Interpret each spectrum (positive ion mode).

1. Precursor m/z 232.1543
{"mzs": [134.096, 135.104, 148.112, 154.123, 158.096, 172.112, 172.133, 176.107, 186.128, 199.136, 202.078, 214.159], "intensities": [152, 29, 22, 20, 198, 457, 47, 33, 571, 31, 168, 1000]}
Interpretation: Ion formula C11H22NO4+; adduct and structure open. A better scan would help confirm this. RT 184 s.

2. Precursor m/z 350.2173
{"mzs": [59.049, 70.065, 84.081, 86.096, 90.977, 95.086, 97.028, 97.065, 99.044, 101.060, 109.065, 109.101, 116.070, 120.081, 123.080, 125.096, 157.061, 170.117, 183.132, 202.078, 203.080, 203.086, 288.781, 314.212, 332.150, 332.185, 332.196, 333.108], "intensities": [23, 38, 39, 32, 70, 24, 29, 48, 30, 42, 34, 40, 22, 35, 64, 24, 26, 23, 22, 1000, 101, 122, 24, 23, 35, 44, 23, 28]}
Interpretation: Ion formula probably C16H32NO7+. This spectrum alone may not be enough to confirm it. Much of the strong signal is not assigned to this ion. RT 185 s.

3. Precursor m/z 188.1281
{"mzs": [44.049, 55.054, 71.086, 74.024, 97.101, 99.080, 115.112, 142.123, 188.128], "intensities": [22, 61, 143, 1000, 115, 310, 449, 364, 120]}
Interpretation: [M+H]+ of C9H17NO3; best candidate, uncertain: 2-amino-4-oxononanoic acid, CCCCCC(=O)CC(N)C(=O)O. Class: Carboxylic acids and derivatives. RT 186 s.
Chance of each structure for C9H17NO3 [M+H]+: 2-amino-4-oxononanoic acid, CCCCCC(=O)CC(N)C(=O)O 0.70 | something else 0.30
Peak formulas, by exact mass: 55.054: C4H7+ | 71.086: C5H11+ | 74.024: C2H4NO2+ | 97.101: C7H13+ (C2H5NO3 lost) | 99.080: C6H11O+ (C3H7NO2 lost) | 115.112: C7H15O+ (C2H3NO2 lost) | 142.123: C8H16NO+ (CH2O2 lost) | 188.128: precursor

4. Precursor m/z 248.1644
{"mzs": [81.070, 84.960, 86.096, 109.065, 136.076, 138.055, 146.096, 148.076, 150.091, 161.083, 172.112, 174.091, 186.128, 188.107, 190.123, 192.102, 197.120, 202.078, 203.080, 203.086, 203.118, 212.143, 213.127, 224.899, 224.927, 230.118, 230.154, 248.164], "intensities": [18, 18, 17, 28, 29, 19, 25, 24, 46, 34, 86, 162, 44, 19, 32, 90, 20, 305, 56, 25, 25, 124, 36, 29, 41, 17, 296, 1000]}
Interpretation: Ion C15H22NO2+, likely [M+H]+ of C15H21NO2; structure open. RT 188 s.
Chance of each structure for C15H21NO2 [M+H]+: Cc1cccc(C(=O)C2CC(C)(C)OC2(C)C)n1 0.05 | Cc1ccnc(C(=O)C2CC(C)(C)OC2(C)C)c1 0.05 | something else 0.90
Peak formulas, by exact mass: 81.070: C6H9+ | 86.096: C5H12N+ | 109.065: C7H9O+ | 136.076: C8H10NO+ | 138.055: C7H8NO2+ | 146.096: C10H12N+ | 148.076: C9H10NO+ | 150.091: C9H12NO+ (C6H10O lost) | 161.083: C10H11NO+• | 172.112: C12H14N+ (C3H8O2 lost) | 174.091: C11H12NO+ (C4H10O lost) | 186.128: C13H16N+ (C2H6O2 lost) | 188.107: C12H14NO+ (C3H8O lost) | 190.123: C12H16NO+ (C3H6O lost) | 192.102: C11H14NO2+ (C4H8 lost) | 212.143: C15H18N+ (2 H2O lost) | 213.127: C15H17O+ (H2O + NH3 lost) | 230.154: C15H20NO+ (H2O lost) | 248.164: precursor

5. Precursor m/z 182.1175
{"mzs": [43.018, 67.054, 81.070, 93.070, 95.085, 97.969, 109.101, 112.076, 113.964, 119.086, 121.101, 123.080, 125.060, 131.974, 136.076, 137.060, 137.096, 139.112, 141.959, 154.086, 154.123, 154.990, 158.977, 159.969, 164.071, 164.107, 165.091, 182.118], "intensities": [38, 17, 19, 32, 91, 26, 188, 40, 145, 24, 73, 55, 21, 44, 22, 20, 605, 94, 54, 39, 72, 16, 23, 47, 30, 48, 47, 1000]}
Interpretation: Ion C10H16NO2+, likely [M+H]+ of C10H15NO2; structure open. RT 189 s.
Peak formulas, by exact mass: 43.018: C2H3O+ | 93.070: C7H9+ (C3H7NO2 lost) | 95.085: C7H11+ (C3H5NO2 lost) | 109.101: C8H13+ (C2H3NO2 lost) | 112.076: C6H10NO+ (C4H6O lost) | 139.112: C9H15O+ (HNCO lost) | 154.086: C8H12NO2+ (C2H4 lost) | 154.123: C9H16NO+ (CO lost) | 164.107: C10H14NO+ (H2O lost) | 165.091: C10H13O2+ (NH3 lost) | 182.118: precursor

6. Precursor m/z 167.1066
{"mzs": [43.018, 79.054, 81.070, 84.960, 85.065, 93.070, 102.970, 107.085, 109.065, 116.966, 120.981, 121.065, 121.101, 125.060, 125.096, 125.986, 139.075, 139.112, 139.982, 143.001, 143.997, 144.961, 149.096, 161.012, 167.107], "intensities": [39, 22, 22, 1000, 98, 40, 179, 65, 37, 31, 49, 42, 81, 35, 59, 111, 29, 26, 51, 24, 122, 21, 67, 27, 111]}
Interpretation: Ion formula probably C10H15O2+. Much of the strong signal is not assigned to this ion. RT 189 s.

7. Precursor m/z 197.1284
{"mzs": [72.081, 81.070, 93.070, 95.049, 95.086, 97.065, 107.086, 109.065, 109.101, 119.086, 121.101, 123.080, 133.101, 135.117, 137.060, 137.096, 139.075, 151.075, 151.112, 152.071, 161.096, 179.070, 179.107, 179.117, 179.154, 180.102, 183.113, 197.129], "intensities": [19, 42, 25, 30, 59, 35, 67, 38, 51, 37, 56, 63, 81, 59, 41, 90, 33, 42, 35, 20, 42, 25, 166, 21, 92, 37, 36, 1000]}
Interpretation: Ion formula C10H17N2O2+; adduct and structure open. RT 190 s.
Peak formulas, by exact mass: 72.081: C4H10N+ | 81.070: C6H9+ | 93.070: C7H9+ | 95.049: C6H7O+ | 95.086: C7H11+ | 97.065: C6H9O+ | 107.086: C8H11+ (C2H6N2O2 lost) | 109.065: C7H9O+ (C3H8N2O lost) | 109.101: C8H13+ (C2H4N2O2 lost) | 119.086: C9H11+ (CH6N2O2 lost) | 137.060: C8H9O2+ (C2H8N2 lost) | 139.075: C8H11O2+ (C2H6N2 lost) | 151.075: C9H11O2+ (CH6N2 lost) | 152.071: C8H10NO2+ (C2H7N lost) | 179.117: C10H15N2O+ (H2O lost) | 180.102: C10H14NO2+ (NH3 lost) | 183.113: C9H15N2O2+ (CH2 lost) | 197.129: precursor

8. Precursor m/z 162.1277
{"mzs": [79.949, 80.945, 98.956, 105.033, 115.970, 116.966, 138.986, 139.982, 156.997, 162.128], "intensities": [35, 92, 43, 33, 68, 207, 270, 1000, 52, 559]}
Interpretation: Likely inorganic or metal-containing ion. RT 192 s.

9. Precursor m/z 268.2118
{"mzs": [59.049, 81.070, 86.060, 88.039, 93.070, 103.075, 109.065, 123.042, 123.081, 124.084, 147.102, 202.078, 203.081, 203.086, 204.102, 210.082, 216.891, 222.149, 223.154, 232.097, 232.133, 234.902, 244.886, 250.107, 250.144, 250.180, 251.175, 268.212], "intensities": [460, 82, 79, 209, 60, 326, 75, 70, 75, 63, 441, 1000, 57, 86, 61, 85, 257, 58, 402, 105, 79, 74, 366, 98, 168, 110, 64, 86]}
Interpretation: Ion formula probably C12H30NO5+. A better scan would help confirm this. RT 192 s.

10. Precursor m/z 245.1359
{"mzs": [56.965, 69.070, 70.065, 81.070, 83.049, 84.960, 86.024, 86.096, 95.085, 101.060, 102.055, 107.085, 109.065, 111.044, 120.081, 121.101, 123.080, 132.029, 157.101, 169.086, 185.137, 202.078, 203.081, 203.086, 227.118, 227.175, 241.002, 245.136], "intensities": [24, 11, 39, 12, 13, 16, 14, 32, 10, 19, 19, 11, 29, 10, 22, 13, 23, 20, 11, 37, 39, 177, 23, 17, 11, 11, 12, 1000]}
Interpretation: Small ions: 169.086 C9H13O3+, 157.101 C12H13+, 120.081 C8H10N+, 107.085 C8H11+, 95.085 C7H11+, 86.096 C5H12N+, 81.070 C6H9+, 70.065 C4H8N+, 69.070 C5H9+. Commonly read as 86.096 (leucine or isoleucine immonium), 70.065 (proline immonium), though other structures fit. RT 193 s.

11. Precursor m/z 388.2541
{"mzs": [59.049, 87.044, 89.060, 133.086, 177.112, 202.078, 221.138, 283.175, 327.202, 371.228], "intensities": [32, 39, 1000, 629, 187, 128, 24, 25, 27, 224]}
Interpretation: [M+NH4]+ of C16H34O9, probably Octaethylene glycol, OCCOCCOCCOCCOCCOCCOCCOCCO. Class: Organooxygen compounds. RT 193 s.
Chance of each structure for C16H34O9 [M+NH4]+: Octaethylene glycol, OCCOCCOCCOCCOCCOCCOCCOCCO 0.90 | something else 0.10
Peak formulas, by exact mass: 89.060: C4H9O2+ from *CCOCCO | 133.086: C6H13O3+ from *CCOCCOCCO | 177.112: C8H17O4+ from *CCOCCOCCOCCO | 371.228: C16H35O9+ (NH3 lost)

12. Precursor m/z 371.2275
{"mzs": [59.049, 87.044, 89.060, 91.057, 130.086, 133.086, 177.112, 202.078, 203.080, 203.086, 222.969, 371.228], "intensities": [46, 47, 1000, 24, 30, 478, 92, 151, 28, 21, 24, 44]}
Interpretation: [M+H]+ of C16H34O9, probably Octaethylene glycol, OCCOCCOCCOCCOCCOCCOCCOCCO. Class: Organooxygen compounds. RT 193 s.
Chance of each structure for C16H34O9 [M+H]+: Octaethylene glycol, OCCOCCOCCOCCOCCOCCOCCOCCO 0.90 | something else 0.10
Peak formulas, by exact mass: 59.049: C3H7O+ | 87.044: C4H7O2+ | 89.060: C4H9O2+ from *CCOCCO | 133.086: C6H13O3+ from *CCOCCOCCO | 177.112: C8H17O4+ from *CCOCCOCCOCCO | 371.228: precursor

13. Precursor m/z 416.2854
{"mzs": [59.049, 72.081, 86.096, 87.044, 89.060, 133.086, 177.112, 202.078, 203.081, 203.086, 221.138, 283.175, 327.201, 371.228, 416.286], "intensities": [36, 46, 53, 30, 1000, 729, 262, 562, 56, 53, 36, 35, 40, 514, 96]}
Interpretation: Ion C18H42NO9+, likely [M+NH4]+ of C18H38O9; structure open. Class: Organooxygen compounds. RT 194 s.
Chance of each structure for C18H38O9 [M+NH4]+: 3,6,9,12,15,18,21,24-octaoxahexacosan-1-ol, CCOCCOCCOCCOCCOCCOCCOCCOCCO 0.41 | something else 0.59
Peak formulas, by exact mass: 89.060: C4H9O2+ | 133.086: C6H13O3+ | 177.112: C8H17O4+ | 327.201: C14H31O8+ (C4H11NO lost) | 371.228: C16H35O9+ (C2H7N lost) | 416.286: precursor

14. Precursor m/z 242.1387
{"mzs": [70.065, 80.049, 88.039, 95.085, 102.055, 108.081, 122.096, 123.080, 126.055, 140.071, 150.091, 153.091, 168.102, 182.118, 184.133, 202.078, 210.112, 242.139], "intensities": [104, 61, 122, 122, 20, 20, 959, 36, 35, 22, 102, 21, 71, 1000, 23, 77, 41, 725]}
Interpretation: [M+H]+ of C12H19NO4; best candidate, uncertain: C=C(C)C1CNC(C(=O)OC)C1CC(=O)OC. Class: Carboxylic acids and derivatives. RT 195 s.
Chance of each structure for C12H19NO4 [M+H]+: C=C(C)C1CNC(C(=O)OC)C1CC(=O)OC 0.51 | something else 0.49
Peak formulas, by exact mass: 70.065: C4H8N+ | 80.049: C5H6N+ | 88.039: C3H6NO2+ | 95.085: C7H11+ | 122.096: C8H12N+ | 150.091: C9H12NO+ (C3H8O3 lost) | 168.102: C9H14NO2+ (C3H6O2 lost) | 182.118: C10H16NO2+ (C2H4O2 lost) | 210.112: C11H16NO3+ (CH4O lost) | 242.139: precursor

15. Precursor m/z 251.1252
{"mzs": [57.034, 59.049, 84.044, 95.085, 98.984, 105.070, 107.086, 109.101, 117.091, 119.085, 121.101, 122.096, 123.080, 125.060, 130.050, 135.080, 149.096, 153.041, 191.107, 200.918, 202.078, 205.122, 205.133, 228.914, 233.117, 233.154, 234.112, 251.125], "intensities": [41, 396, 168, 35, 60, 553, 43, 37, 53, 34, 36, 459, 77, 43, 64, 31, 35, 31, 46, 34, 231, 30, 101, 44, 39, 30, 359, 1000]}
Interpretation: Ion formula probably C12H20NaO4+. This spectrum alone may not be enough to confirm it. RT 195 s.

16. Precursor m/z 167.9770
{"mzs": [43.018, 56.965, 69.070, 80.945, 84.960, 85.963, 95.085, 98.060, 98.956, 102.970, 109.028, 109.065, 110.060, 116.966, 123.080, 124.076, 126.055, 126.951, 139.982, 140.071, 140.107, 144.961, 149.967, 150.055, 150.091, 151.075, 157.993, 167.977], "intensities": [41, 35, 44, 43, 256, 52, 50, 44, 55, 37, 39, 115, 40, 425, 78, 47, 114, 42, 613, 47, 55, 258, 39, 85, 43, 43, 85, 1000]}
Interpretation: Precursor loses CO to 139.982. RT 196 s.

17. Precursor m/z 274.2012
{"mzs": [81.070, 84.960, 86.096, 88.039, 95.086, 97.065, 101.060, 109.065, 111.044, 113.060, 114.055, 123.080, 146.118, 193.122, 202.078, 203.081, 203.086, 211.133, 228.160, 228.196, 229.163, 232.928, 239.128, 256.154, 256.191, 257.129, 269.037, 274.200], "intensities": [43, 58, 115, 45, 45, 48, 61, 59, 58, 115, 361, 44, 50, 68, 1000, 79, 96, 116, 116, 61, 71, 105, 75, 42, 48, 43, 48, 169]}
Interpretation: Ion C14H28NO4+, likely [M+H]+ of C14H27NO4; structure open. RT 196 s.

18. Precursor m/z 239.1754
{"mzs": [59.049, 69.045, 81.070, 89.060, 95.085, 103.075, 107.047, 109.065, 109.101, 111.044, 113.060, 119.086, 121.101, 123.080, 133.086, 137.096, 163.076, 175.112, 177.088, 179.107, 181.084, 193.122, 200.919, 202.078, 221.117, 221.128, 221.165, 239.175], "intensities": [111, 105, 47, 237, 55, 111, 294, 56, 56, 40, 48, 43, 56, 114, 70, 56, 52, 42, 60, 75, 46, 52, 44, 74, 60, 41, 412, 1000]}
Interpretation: Ion formula probably C13H23N2O2+. RT 198 s.
Peak formulas, by exact mass: 59.049: C3H7O+ | 69.045: C3H5N2+ | 81.070: C6H9+ | 95.085: C7H11+ | 103.075: C5H11O2+ | 109.065: C7H9O+ | 109.101: C8H13+ | 111.044: C6H7O2+ | 113.060: C6H9O2+ | 119.086: C9H11+ | 175.112: C12H15O+ (CH8N2O lost) | 179.107: C11H15O2+ (C2H8N2 lost) | 193.122: C12H17O2+ (CH6N2 lost) | 221.165: C13H21N2O+ (H2O lost) | 239.175: precursor

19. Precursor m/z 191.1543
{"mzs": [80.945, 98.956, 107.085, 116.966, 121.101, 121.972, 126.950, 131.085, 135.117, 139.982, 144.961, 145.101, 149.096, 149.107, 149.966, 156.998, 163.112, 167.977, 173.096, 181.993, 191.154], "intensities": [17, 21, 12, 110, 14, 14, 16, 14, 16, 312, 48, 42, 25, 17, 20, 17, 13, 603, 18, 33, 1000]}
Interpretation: Ion formula C12H19N2+; adduct and structure open. This ion alone may not settle the call. Much of the strong signal is not assigned to this ion. RT 198 s.

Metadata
Source given for the study: environmental samples
Preparation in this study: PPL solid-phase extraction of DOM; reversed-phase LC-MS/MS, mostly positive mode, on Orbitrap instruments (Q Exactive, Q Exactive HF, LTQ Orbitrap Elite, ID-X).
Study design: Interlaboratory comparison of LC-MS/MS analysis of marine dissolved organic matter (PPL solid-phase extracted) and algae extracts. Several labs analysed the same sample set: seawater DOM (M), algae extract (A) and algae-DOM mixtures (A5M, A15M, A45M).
Material: algae extract
Method: laboratory 19
Extract: PPL solid-phase extraction
Title: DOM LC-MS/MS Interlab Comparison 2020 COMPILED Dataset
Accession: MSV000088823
